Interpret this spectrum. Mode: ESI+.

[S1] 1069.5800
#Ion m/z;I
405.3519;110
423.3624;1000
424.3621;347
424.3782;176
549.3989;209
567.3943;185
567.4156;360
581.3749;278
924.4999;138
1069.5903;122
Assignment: Ion formula probably C51H89O23+. This spectrum alone may not be enough to confirm it. Much of the strong signal is not assigned to this ion. RT 449 s.

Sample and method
Source given for the study: cover crops
Preparation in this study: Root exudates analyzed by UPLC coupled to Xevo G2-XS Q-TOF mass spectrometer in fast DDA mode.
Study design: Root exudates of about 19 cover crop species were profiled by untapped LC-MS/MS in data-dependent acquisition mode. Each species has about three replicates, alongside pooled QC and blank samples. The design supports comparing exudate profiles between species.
Material: root exudate
Data set: CoverCrop RootExudates LCMS/MS DDA
